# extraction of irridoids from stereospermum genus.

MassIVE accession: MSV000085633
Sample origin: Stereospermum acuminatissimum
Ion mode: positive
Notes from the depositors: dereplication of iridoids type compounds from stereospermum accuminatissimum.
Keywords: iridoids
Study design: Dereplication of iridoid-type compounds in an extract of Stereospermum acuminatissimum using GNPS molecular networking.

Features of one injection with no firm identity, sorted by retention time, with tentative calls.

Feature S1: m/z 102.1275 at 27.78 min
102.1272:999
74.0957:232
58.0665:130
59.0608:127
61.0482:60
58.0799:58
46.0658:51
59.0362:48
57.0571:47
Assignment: Ion formula C6H16N+; adduct and structure open. This scan alone may not settle the call.

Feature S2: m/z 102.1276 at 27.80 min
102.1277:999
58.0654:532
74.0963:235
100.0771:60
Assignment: C6H16N+; most likely C6H15N as [M+H]+. No structure assigned. Class: Organonitrogen compounds.
Ranked candidates for C6H15N [M+H]+: 0.30 Triethylamine, CCN(CC)CC; 0.27 hexylamine, CCCCCCN; 0.03 1,3-Dimethylbutylamine, CC(C)CC(C)N; 0.40 not listed
Annotated peaks: 58.0654 = C3H8N+ (loss of C3H8); 74.0963 = C4H12N+ (loss of C2H4); 102.1277 = C6H16N+ precursor

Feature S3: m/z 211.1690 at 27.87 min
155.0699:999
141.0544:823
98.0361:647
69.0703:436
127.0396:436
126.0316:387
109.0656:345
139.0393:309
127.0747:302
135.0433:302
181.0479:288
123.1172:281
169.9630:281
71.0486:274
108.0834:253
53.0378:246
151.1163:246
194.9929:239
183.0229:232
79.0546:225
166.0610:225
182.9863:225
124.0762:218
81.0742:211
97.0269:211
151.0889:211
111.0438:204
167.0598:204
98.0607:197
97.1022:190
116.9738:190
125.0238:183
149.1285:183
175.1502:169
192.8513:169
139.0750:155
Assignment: Ion formula C13H23O2+; adduct and structure open. This scan alone may not settle the call.

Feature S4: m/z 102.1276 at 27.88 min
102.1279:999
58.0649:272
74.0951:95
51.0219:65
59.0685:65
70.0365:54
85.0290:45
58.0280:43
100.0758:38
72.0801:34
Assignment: Ion formula C6H16N+; adduct and structure open. This scan alone may not settle the call.

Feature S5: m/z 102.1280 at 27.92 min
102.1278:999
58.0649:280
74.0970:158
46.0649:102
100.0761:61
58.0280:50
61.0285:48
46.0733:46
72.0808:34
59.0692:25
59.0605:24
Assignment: C6H16N+; most likely C6H15N as [M+H]+. No structure assigned. Class: Organonitrogen compounds.
Ranked candidates for C6H15N [M+H]+: 0.47 Triethylamine, CCN(CC)CC; 0.53 not listed
Annotated peaks: 46.0649 = C2H8N+ (loss of C4H8); 58.0649 = C3H8N+ (loss of C3H8); 72.0808 = C4H10N+ (loss of C2H6); 74.0970 = C4H12N+ (loss of C2H4); 102.1278 = C6H16N+ precursor

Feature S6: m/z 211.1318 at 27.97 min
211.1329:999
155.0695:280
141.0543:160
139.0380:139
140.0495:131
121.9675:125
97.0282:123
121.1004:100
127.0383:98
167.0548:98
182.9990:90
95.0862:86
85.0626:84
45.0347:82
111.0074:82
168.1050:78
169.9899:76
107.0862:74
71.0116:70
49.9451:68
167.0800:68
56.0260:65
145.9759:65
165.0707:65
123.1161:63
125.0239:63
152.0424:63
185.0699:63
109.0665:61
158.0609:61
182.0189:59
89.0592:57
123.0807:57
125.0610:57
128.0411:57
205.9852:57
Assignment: Tentative composition C12H19O3+.

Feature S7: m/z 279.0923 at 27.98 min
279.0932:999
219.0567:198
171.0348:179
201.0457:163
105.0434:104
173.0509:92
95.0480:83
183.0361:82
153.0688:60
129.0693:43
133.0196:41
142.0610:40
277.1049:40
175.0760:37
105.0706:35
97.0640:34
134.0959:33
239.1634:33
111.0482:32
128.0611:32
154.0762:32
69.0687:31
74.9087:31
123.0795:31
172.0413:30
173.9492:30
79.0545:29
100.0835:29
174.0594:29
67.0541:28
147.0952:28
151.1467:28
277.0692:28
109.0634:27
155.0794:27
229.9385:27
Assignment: Ion formula C18H16OP+; adduct and structure open.

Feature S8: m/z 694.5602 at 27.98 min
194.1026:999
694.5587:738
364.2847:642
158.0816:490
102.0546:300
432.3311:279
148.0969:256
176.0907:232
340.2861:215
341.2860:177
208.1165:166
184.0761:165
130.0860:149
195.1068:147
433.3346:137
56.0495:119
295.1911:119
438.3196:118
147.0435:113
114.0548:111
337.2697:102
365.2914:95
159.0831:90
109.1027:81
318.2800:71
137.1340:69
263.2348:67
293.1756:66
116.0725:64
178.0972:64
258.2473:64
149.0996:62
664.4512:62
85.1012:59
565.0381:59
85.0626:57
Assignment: Fragments with one fitting formula: 158.0816 C7H12NO3+, 148.0969 C6H14NO3+, 130.0860 C6H12NO2+, 114.0548 C5H8NO2+, 102.0546 C4H8NO2+, 85.1012 C6H13+, 56.0495 C3H6N+. Formula: undetermined. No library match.

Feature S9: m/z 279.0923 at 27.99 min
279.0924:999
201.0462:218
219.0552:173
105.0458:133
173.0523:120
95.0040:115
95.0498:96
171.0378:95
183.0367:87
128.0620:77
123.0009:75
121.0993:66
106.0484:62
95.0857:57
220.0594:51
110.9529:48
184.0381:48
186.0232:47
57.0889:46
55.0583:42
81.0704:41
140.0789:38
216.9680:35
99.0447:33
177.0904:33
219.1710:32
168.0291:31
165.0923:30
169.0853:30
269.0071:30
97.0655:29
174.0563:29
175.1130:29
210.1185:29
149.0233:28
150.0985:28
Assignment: Tentatively Triphenylphosphine oxide, O=P(c1ccccc1)(c1ccccc1)c1ccccc1 (C18H15OP, [M+H]+).

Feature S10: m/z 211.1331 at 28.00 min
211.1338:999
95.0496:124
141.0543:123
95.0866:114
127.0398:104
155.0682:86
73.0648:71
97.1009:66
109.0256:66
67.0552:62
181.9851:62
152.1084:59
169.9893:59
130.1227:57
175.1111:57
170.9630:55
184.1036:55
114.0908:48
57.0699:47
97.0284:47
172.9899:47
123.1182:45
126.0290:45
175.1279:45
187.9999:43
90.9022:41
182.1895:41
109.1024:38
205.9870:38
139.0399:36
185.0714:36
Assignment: Tentative composition C12H19O3+. This scan alone may not settle the call.

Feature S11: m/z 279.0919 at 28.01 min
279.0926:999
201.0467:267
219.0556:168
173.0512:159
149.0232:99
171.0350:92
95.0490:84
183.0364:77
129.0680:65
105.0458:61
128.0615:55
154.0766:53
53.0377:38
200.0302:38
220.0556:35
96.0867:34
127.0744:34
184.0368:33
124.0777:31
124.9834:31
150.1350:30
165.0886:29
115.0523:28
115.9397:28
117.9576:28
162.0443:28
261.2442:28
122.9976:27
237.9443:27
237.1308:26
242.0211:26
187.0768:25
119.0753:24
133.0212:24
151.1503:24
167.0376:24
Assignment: C18H15OP, seen as [M+H]+; assigned to Triphenylphosphine oxide, O=P(c1ccccc1)(c1ccccc1)c1ccccc1.

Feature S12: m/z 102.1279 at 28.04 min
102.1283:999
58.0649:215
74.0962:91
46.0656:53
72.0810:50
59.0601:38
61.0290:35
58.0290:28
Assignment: Tentatively Triethylamine, CCN(CC)CC or a related isomer (C6H15N, [M+H]+). Class: Organonitrogen compounds.
Ranked candidates for C6H15N [M+H]+: 0.49 Triethylamine, CCN(CC)CC; 0.51 not listed
Annotated peaks: 46.0656 = C2H8N+ (loss of C4H8); 58.0649 = C3H8N+ (loss of C3H8); 72.0810 = C4H10N+ (loss of C2H6); 74.0962 = C4H12N+ (loss of C2H4); 102.1283 = C6H16N+ precursor

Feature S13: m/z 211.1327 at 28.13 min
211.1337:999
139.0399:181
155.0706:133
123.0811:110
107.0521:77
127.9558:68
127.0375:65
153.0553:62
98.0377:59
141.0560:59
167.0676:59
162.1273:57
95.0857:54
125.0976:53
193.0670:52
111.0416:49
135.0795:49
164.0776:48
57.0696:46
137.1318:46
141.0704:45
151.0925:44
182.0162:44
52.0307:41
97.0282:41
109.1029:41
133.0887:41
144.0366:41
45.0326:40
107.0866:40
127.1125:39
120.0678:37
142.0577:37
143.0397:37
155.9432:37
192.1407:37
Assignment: Ion formula C12H19O3+; adduct and structure open. This scan alone may not settle the call.

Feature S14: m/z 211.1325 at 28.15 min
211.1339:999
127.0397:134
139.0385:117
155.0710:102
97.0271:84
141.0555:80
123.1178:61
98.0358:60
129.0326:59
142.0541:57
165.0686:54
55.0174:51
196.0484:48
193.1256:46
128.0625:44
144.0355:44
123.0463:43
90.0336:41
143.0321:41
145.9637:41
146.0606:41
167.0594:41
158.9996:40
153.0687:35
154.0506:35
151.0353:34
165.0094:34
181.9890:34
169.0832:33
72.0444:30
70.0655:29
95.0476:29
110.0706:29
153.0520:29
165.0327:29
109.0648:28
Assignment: Precursor loses C4H8 to 155.0710. Fragments with one fitting formula: 109.0648 C7H9O+, 55.0174 C3H3O+. Formula: undetermined. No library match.

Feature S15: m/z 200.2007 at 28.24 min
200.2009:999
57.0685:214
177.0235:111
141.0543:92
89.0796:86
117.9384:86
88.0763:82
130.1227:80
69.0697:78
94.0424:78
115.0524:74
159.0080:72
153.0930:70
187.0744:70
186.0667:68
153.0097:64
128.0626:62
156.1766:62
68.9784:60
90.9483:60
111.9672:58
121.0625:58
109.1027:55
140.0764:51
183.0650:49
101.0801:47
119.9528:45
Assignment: Ion formula C12H26NO+; adduct and structure open. This scan alone may not settle the call.

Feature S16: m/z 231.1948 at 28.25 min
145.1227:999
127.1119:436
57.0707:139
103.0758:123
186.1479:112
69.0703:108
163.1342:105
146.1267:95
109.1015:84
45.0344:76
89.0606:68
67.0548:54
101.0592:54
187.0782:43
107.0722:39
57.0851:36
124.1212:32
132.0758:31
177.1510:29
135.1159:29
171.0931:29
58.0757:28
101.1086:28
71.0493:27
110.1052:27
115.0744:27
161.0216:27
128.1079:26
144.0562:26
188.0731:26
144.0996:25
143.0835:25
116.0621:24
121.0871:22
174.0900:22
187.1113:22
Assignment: Ion formula C13H27O3+; adduct and structure open. This scan alone may not settle the call.
Ranked candidates for C13H26O3 [M+H]+: 0.24 5-hydroxypentyl octanoate, CCCCCCCC(=O)OCCCCCO; 0.05 [(2R,4S)-4-hydroxypentan-2-yl] octanoate, CCCCCCCC(=O)OC(C)CC(C)O; 0.03 2-propoxyethyl octanoate, CCCCCCCC(=O)OCCOCCC; 0.68 not listed
Annotated peaks: 45.0344 = C2H5O+; 57.0707 = C4H9+; 67.0548 = C5H7+; 69.0703 = C5H9+; 101.0592 = C5H9O2+; 103.0758 = C5H11O2+; 109.1015 = C8H13+; 127.1119 = C8H15O+; 145.1227 = C8H17O2+ (loss of C5H10O)
